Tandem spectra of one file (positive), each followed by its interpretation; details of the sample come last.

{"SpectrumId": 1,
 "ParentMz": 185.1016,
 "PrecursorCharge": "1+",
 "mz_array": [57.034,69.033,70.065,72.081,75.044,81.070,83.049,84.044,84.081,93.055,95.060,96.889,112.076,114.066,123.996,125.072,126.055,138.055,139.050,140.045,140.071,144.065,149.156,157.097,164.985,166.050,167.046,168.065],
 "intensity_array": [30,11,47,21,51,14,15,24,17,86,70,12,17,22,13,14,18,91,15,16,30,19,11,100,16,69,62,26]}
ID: The ion at 93.055 would be the monomer if this is a proton-bound dimer. Precursor loses C2H7N to 140.045. By mass alone: 157.097 C7H13N2O2+, 140.071 C7H10NO2+, 140.045 C5H6N3O2+, 139.050 C6H7N2O2+, 138.055 C7H8NO2+, 126.055 C6H8NO2+, 114.066 C4H8N3O+, 112.076 C6H10NO+, 95.060 C5H7N2+, 93.055 C3H9O3+, 84.081 C5H10N+, 84.044 C4H6NO+, 72.081 C4H10N+, 70.065 C4H8N+, 57.034 C3H5O+. Formula: undetermined. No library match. Elutes at 41 s.

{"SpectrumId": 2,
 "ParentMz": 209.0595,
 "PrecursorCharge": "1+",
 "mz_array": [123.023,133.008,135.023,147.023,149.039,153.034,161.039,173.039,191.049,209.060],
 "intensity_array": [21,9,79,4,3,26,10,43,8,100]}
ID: Probably not a sample metabolite as such: calcium adduct ion, CaC8H13N2O2+. This scan alone may not settle the call. Elutes at 41 s.

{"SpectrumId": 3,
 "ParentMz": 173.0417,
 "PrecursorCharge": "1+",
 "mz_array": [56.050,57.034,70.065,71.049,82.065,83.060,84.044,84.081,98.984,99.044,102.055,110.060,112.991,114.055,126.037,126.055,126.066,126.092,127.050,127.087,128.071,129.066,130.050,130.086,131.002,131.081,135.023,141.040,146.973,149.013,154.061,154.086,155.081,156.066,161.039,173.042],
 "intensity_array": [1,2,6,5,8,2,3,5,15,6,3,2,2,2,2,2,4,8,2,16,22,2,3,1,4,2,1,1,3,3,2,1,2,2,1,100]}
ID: By mass alone: 127.050 C5H7N2O2+, 71.049 C4H7O+, 57.034 C3H5O+. Formula: undetermined. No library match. Elutes at 41 s.

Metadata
Organism or sample type: Pan troglodytes
MS platform: Q Exactive
Preparation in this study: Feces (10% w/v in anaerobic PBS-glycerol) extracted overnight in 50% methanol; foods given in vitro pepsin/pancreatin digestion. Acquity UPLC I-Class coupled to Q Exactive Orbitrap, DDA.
Extract: 50% methanol
Method: LC-MS/MS, Q Exactive, DDA
Material: feces
Project: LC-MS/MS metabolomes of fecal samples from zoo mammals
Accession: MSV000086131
